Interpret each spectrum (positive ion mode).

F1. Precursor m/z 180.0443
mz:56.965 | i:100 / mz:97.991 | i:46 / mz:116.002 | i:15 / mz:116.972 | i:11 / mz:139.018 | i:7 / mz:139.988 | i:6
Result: Likely calcium adduct ion: CaC6H10N3O+. tR 329 s.

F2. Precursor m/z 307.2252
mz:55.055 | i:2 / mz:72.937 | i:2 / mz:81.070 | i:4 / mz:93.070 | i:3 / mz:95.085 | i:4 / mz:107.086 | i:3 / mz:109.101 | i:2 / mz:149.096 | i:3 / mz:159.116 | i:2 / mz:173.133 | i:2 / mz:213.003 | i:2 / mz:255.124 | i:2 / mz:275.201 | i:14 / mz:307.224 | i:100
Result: Low-mass fragments fit 173.133 C13H17+, 159.116 C12H15+, 149.096 C10H13O+, 109.101 C8H13+, 107.086 C8H11+, 95.085 C7H11+, 93.070 C7H9+, 81.070 C6H9+, 55.055 C4H7+. No formula scored well. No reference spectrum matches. tR 325 s.

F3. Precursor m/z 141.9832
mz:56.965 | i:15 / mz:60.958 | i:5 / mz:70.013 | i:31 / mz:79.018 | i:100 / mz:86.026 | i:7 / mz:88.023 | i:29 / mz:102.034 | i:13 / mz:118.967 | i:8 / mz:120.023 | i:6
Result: Low-mass fragments fit 79.018 C5H3O+. No formula scored well. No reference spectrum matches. tR 316 s.

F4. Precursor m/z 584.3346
mz:60.081 | i:6 | id:C3H10N+ / mz:86.096 | i:26 | id:C5H12N+ / mz:104.107 | i:89 | id:C5H14NO+ / mz:125.000 | i:8 | id:C2H6O4P+ / mz:184.073 | i:100 | id:C5H15NO4P+ / mz:566.325 | i:7 | id:C30H49NO7P+ loss of H2O
Result: A weak lead: LPC 22:6;O, C30H50NO8P, [M+H]+. tR 314 s.

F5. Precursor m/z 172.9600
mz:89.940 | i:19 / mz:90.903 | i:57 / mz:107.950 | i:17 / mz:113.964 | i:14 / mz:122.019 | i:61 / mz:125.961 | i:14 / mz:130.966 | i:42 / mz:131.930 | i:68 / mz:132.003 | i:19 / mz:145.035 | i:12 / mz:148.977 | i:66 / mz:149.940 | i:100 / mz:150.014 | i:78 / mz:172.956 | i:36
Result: Reads as inorganic or metal-containing ion. tR 320 s.

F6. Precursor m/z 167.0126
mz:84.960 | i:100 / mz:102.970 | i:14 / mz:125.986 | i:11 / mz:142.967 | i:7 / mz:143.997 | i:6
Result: Reads as inorganic or metal-containing ion. tR 316 s.

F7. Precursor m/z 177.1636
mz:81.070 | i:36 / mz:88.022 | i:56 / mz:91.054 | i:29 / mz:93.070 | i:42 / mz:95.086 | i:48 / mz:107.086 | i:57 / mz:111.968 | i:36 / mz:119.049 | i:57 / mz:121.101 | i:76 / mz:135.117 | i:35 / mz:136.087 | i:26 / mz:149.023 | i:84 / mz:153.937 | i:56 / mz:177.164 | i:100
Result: Ion formula probably C13H21+. tR 324 s.

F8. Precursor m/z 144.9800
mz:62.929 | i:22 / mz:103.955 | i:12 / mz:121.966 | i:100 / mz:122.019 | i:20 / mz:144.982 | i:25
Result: Reads as inorganic or metal-containing ion. tR 326 s.

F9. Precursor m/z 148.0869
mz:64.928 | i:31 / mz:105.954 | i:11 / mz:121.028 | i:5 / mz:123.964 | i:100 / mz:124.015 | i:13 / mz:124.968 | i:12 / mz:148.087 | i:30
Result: Ion formula probably C8H10N3+. This spectrum alone may not be enough to confirm it. Much of the strong signal is not assigned to this ion. tR 319 s.

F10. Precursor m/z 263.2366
mz:57.070 | i:46 | id:C4H9+ / mz:69.070 | i:27 | id:C5H9+ / mz:71.086 | i:49 | id:C5H11+ / mz:81.070 | i:31 | id:C6H9+ / mz:83.086 | i:17 | id:C6H11+ / mz:89.060 | i:100 / mz:95.085 | i:27 | id:C7H11+ / mz:109.101 | i:18 | id:C8H13+ / mz:121.101 | i:17 | id:C9H13+ / mz:151.097 | i:19 / mz:199.064 | i:22 / mz:245.226 | i:19 | id:C18H29+ loss of H2O / mz:259.157 | i:16 / mz:263.236 | i:39 | id:C18H31O+ (precursor)
Result: The ion is C18H31O+. tR 327 s.

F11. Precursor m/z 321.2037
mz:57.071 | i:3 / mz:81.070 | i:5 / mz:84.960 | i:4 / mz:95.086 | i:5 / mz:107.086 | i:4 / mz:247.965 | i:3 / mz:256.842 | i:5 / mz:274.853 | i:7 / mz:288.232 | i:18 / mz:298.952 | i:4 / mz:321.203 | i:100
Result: Ion formula probably C17H30NaO4+. Another ion of the same compound would help confirm this. tR 323 s.

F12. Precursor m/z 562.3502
mz:60.081 | i:6 | id:C3H10N+ / mz:86.097 | i:25 | id:C5H12N+ / mz:104.107 | i:98 | id:C5H14NO+ / mz:125.000 | i:6 | id:C2H6O4P+ / mz:184.073 | i:100 | id:C5H15NO4P+ / mz:544.344 | i:13
Result: Likely the lipid PC 20:2 (C28H52NO8P, [M+H]+). tR 321 s.

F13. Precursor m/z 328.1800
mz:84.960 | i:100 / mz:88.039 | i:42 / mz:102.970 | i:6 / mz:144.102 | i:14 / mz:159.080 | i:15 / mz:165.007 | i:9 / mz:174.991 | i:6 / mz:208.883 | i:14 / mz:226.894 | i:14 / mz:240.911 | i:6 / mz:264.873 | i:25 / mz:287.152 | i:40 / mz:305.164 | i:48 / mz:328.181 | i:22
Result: Low-mass fragments fit 144.102 C7H14NO2+, 88.039 C3H6NO2+. No formula scored well. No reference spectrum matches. tR 325 s.

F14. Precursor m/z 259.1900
mz:69.070 | i:46 | id:C5H9+ / mz:81.070 | i:63 | id:C6H9+ / mz:83.086 | i:48 | id:C6H11+ / mz:95.085 | i:92 | id:C7H11+ / mz:97.065 | i:33 | id:C6H9O+ / mz:97.101 | i:56 | id:C7H13+ / mz:107.086 | i:45 | id:C8H11+ / mz:109.101 | i:40 | id:C8H13+ / mz:121.101 | i:68 | id:C9H13+ / mz:135.117 | i:36 | id:C10H15+ / mz:177.164 | i:96 | id:C13H21+ loss of CH6O4 / mz:187.148 | i:45 | id:C14H19+ loss of H8O4 / mz:195.174 | i:55 | id:C13H23O+ loss of CH2O2 + H2O / mz:259.189 | i:100 | id:C14H27O4+ (precursor)
Result: [M+H]+ of C14H26O4; probably Tetradecanedioic acid, O=C(O)CCCCCCCCCCCCC(=O)O or a near isomer. Class: Fatty Acyls. tR 315 s.
Possible structures for C14H26O4 [M+H]+ (probability): 70% Tetradecanedioic acid, O=C(O)CCCCCCCCCCCCC(=O)O; 30% something else

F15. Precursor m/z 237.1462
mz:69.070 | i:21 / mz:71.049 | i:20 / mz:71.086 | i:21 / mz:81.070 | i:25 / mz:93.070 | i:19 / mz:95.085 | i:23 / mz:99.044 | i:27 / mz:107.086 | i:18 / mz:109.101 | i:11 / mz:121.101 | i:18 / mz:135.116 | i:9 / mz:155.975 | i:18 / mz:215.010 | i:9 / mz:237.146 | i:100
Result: Low-mass fragments fit 135.116 C10H15+, 109.101 C8H13+, 99.044 C5H7O2+, 95.085 C7H11+, 81.070 C6H9+, 71.086 C5H11+, 71.049 C4H7O+, 69.070 C5H9+. No formula scored well. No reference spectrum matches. tR 317 s.

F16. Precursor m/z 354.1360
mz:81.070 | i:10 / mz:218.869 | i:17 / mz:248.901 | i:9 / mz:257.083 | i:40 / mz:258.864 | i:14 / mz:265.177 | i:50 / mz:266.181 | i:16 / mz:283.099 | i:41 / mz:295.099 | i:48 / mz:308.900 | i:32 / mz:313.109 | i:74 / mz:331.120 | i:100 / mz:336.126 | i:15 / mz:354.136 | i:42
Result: Precursor loses H2O to 336.126. Low-mass fragments fit 81.070 C6H9+. No formula scored well. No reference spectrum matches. tR 315 s.

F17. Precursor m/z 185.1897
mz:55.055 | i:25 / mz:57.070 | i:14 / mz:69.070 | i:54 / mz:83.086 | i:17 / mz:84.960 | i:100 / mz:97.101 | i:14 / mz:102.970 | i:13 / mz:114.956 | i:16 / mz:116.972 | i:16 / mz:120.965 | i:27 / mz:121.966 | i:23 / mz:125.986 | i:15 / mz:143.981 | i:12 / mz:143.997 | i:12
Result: Ion formula probably C12H25O+. Much of the strong signal is not assigned to this ion. tR 326 s.

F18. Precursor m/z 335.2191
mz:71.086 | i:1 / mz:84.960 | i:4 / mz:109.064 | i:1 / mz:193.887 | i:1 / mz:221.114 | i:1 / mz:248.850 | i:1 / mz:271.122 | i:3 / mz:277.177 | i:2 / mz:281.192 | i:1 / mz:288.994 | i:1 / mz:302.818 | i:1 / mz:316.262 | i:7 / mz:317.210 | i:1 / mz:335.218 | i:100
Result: The ion is C18H32NaO4+. Another ion of the same compound would help confirm this. tR 317 s.

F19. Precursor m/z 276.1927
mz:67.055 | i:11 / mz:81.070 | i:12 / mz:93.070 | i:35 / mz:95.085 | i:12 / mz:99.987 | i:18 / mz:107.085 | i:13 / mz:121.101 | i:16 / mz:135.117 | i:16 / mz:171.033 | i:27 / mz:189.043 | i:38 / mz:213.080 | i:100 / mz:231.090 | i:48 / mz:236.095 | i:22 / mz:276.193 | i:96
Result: Ion formula probably C15H27NNaO2+. Another ion of the same compound would help confirm this. tR 314 s.

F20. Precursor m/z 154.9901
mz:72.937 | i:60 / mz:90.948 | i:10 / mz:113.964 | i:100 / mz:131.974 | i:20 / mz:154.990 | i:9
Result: Reads as inorganic or metal-containing ion. tR 328 s.

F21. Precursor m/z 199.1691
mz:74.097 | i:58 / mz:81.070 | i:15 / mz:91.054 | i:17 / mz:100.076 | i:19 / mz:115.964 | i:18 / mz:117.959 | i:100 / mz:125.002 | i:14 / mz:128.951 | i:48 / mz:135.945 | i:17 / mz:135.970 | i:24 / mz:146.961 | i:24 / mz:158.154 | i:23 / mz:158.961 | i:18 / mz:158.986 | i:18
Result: C12H23O2+; most likely C12H22O2 as [M+H]+. No structure assigned. Much of the strong signal is not assigned to this ion. tR 314 s.

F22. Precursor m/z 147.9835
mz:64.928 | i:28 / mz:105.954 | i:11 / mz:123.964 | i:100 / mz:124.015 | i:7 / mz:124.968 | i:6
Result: Reads as inorganic or metal-containing ion. tR 320 s.

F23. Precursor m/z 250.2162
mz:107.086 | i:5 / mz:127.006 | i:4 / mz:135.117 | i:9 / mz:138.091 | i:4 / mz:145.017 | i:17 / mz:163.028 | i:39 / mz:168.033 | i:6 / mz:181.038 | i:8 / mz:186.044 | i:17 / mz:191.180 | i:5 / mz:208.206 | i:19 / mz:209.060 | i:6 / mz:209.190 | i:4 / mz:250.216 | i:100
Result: The ion is C16H28NO+. Another ion of the same compound would help confirm this. tR 322 s.

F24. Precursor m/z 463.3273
mz:57.070 | i:30 | id:C4H9+ / mz:67.054 | i:21 | id:C5H7+ / mz:69.034 | i:31 | id:C4H5O+ / mz:69.070 | i:24 | id:C5H9+ / mz:81.034 | i:22 | id:C5H5O+ / mz:81.070 | i:22 | id:C6H9+ / mz:83.086 | i:34 | id:C6H11+ / mz:95.086 | i:38 | id:C7H11+ / mz:97.101 | i:23 | id:C7H13+ / mz:107.086 | i:29 | id:C8H11+ / mz:111.044 | i:27 | id:C6H7O2+ / mz:129.055 | i:100 | id:C6H9O3+ / mz:263.237 | i:24 / mz:271.206 | i:33
Result: C24H47O8+; most likely C24H46O8 as [M+H]+. No structure assigned. tR 319 s.
Possible structures for C24H46O8 [M+H]+ (probability): 9% CCCCCCCCC1OC1CCCCCCCC(=O)OCC(O)C(O)C(O)C(O)CO; 7% CCCCCCCCC(O)C(O)CCCCCCCC(=O)OCC(O)C1OCC(O)C1O (in silico); 84% something else

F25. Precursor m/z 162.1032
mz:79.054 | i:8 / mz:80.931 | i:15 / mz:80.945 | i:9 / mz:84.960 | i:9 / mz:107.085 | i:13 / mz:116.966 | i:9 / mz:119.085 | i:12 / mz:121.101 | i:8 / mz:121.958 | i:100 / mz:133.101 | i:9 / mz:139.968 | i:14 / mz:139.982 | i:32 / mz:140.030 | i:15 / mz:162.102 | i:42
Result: Low-mass fragments fit 133.101 C10H13+, 121.101 C9H13+, 119.085 C9H11+, 107.085 C8H11+, 79.054 C6H7+. No formula scored well. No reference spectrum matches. tR 325 s.

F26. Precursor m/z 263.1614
mz:67.055 | i:10 | id:C5H7+ / mz:81.070 | i:17 | id:C6H9+ / mz:93.070 | i:10 | id:C7H9+ / mz:95.085 | i:17 | id:C7H11+ / mz:107.085 | i:6 | id:C8H11+ / mz:109.101 | i:10 | id:C8H13+ / mz:121.101 | i:9 | id:C9H13+ / mz:123.117 | i:6 | id:C9H15+ / mz:133.101 | i:5 | id:C10H13+ / mz:135.117 | i:6 | id:C10H15+ / mz:147.117 | i:6 | id:C11H15+ / mz:189.164 | i:5 | id:C14H21+ loss of H3NaO3 / mz:245.227 | i:13 / mz:263.162 | i:100 | id:C14H24NaO3+ (precursor)
Result: Ion formula probably C14H24NaO3+. tR 318 s.

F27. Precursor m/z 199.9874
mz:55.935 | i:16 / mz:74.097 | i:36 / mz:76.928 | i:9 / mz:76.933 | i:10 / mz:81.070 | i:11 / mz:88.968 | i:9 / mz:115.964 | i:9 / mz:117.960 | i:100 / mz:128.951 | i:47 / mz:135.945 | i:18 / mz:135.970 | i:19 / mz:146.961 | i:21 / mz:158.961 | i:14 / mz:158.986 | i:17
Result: Reads as inorganic or metal-containing ion. tR 318 s.

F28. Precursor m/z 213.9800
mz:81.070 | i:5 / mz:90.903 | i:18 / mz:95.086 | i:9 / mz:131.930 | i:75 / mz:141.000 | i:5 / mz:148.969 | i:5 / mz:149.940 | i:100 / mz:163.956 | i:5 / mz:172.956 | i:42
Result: Reads as inorganic or metal-containing ion. tR 325 s.

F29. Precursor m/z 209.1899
mz:57.070 | i:14 | id:C4H9+ / mz:83.086 | i:16 | id:C6H11+ / mz:84.960 | i:44 / mz:85.101 | i:20 | id:C6H13+ / mz:95.086 | i:21 | id:C7H11+ / mz:107.086 | i:14 | id:C8H11+ / mz:109.101 | i:13 | id:C8H13+ / mz:117.960 | i:13 / mz:121.101 | i:11 | id:C9H13+ loss of C5H12O / mz:125.096 | i:25 | id:C8H13O+ loss of C6H12 / mz:135.117 | i:26 | id:C10H15+ loss of C4H10O / mz:153.127 | i:26 | id:C10H17O+ loss of C4H8 / mz:163.028 | i:14 / mz:209.190 | i:100 | id:C14H25O+ (precursor)
Result: The ion is C14H25O+. tR 322 s.
Possible structures for C14H26O2 [M+H-H2O]+ (probability): 30% 2,4,7,9-Tetramethyl-5-decyne-4,7-diol, CC(C)CC(C)(O)C#CC(C)(O)CC(C)C; 70% something else

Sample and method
Sample origin: Mus musculus
Mass spectrometer: Q Exactive
Strain: C57BL/6N
Material: serum
Method: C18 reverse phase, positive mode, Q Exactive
Extract: methanol-water (4:1)
Treatment: sleep deprivation
Title: ONR Primary - plasma
Tags: sleep, GNPS, plasma, metabolomics
